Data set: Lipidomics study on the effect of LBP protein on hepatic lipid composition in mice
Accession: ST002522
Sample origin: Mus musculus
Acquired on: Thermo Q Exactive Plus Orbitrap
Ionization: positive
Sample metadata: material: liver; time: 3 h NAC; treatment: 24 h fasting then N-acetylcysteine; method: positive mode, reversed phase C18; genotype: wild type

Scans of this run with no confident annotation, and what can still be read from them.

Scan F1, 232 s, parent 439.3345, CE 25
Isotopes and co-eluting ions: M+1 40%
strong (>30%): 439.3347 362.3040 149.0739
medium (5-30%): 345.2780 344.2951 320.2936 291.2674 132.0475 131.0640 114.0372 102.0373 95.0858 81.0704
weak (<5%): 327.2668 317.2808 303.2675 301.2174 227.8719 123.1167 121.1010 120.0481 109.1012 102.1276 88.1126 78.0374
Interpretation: Small ions: 95.0858 C7H11+, 81.0704 C6H9+.

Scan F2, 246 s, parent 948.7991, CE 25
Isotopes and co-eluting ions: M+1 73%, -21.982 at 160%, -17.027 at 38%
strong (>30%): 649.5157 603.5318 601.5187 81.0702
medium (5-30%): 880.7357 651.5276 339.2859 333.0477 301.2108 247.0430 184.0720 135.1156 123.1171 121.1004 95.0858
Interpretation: Ion formula C61H106NO6+; adduct and structure open.

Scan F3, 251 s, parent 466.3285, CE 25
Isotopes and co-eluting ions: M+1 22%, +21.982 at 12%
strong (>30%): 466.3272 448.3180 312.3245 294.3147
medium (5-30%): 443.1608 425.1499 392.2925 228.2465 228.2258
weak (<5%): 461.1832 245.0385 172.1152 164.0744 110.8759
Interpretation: Ion C23H49NO6P+, likely [M+H]+ of C23H48NO6P; structure open. This spectrum alone may not be enough to confirm it.
Peak formulas, by exact mass: 294.3147 = C20H40N+; 392.2925 = C20H43NO4P+ (loss of C3H6O2); 448.3180 = C23H47NO5P+ (loss of H2O); 466.3272 = C23H49NO6P+ (precursor)

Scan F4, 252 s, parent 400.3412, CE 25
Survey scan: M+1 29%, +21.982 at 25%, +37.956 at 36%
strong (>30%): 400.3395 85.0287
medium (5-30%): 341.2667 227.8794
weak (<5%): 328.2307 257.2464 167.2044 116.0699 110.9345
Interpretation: Ranked ion formulas (unconfirmed): C23H46NO4+ (score 0.47, explains 36%). Small ions: 85.0287 C4H5O2+.

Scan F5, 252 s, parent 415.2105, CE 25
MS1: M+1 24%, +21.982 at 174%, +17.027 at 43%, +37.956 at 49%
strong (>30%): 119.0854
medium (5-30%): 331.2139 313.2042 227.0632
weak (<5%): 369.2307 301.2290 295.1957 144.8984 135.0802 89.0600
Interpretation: [M+H]+ of C24H30O6; a weak lead is Dimethyldibenzylidene sorbitol, Cc1ccc(C2OC3COC(c4ccc(C)c(C)c4)OC3C(C(O)CO)O2)cc1C or something close to it.
Peak formulas, by exact mass: 119.0854 = C9H11+
Chance of each structure: Schizandrin, COc1cc2c(c(OC)c1OC)-c1c(cc(OC)c(OC)c1OC)CC(C)(O)C(C)C2 as [M+H-H2O]+ (0.30); Dimethyldibenzylidene sorbitol, Cc1ccc(C2OC3COC(c4ccc(C)c(C)c4)OC3C(C(O)CO)O2)cc1C as [M+H]+ (0.09); CCc1ccc(C2OC3COC(c4ccc(CC)cc4)OC3C(C(O)CO)O2)cc1 as [M+H]+ (0.05); other (0.56)

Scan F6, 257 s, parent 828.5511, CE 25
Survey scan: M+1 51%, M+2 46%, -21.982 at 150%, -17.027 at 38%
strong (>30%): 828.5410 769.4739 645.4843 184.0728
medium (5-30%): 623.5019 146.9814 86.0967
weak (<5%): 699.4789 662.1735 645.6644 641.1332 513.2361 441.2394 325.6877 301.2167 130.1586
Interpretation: A weak lead: PC 38:6, C46H80NO8P, [M+Na]+.
Peak formulas, by exact mass: 86.0967 = C5H12N+; 146.9814 = C2H5NaO4P+

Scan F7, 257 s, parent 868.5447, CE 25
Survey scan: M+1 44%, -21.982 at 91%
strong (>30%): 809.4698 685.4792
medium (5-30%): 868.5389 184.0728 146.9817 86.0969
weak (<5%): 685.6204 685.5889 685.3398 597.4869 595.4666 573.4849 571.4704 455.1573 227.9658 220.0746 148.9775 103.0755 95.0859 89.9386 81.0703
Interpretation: Likely the lipid PC 40:8;O (C48H80NO9P, [M+Na]+).
Peak formulas, by exact mass: 86.0969 = C5H12N+; 146.9817 = C2H5NaO4P+; 868.5389 = C48H80NNaO9P+ (precursor)

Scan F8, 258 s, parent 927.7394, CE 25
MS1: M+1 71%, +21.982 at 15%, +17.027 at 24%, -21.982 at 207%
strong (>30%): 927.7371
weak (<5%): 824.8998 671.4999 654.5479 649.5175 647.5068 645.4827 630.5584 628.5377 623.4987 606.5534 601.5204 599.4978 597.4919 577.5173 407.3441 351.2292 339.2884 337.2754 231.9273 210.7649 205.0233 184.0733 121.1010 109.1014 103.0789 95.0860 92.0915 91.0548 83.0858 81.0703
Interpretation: Small ions: 121.1010 C9H13+, 109.1014 C8H13+, 95.0860 C7H11+, 91.0548 C7H7+, 83.0858 C6H11+, 81.0703 C6H9+. Possible markers: 91.0548 (benzyl or tropylium).

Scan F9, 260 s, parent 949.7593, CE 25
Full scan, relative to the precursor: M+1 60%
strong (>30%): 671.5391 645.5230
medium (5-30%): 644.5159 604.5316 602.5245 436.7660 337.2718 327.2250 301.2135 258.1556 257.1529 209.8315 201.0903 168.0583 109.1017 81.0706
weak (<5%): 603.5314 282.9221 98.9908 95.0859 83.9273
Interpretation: Small ions: 109.1017 C8H13+, 81.0706 C6H9+.

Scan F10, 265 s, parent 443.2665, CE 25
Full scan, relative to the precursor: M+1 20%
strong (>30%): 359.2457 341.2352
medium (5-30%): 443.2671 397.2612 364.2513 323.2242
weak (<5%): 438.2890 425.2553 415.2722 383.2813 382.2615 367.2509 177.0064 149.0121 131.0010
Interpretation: Ranked ion formulas (unconfirmed): C23H40ClN2O4+ (score 0.14, explains 88%).

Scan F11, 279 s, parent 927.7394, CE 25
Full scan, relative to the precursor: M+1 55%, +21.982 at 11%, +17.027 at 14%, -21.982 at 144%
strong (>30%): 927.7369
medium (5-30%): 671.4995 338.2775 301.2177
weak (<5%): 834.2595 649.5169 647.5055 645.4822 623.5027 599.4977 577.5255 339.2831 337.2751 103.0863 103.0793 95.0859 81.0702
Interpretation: Small ions: 103.0863 C4H11N2O+, 95.0859 C7H11+, 81.0702 C6H9+.

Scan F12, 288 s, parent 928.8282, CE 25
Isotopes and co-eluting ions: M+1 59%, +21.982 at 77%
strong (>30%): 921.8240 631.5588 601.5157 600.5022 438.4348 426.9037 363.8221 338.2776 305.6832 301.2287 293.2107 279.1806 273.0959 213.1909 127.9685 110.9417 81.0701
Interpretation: Best ion formula, uncertain: C59H110NO6+.

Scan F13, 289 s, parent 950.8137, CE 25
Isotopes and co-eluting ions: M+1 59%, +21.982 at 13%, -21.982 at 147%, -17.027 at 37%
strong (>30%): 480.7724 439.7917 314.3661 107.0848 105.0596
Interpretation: Best ion formula, uncertain: C61H108NO6+.

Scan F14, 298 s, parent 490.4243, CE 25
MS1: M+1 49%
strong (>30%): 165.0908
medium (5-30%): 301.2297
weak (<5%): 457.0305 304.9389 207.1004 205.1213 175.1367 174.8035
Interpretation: [M+NH4]+ of C31H52O3; a weak lead is alpha-TOCHOPHERYL ACETATE, CC(=O)Oc1c(C)c(C)c2c(c1C)CCC(C)(CCCC(C)CCCC(C)CCCC(C)C)O2 or something close to it. Class: Prenol lipids.
Peak formulas, by exact mass: 165.0908 = C10H13O2+
Chance of each structure for C31H52O3 [M+NH4]+: alpha-TOCHOPHERYL ACETATE, CC(=O)Oc1c(C)c(C)c2c(c1C)CCC(C)(CCCC(C)CCCC(C)CCCC(C)C)O2 (0.55); CC(=O)Oc1c(C)c(C)c2c(c1C)CCC(C)(CCCCC(C)CCCC(C)CCC(C)C)O2 (0.04); other (0.41)

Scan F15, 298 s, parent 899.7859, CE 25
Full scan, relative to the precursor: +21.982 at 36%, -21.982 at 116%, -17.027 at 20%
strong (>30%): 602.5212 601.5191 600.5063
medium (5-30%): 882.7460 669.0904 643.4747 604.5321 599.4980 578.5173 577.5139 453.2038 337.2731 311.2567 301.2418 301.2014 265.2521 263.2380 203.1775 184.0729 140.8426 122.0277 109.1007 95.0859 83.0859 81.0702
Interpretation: Ion formula C57H104NO6+; adduct and structure open. What was isolated is the M+1 isotope of that ion.
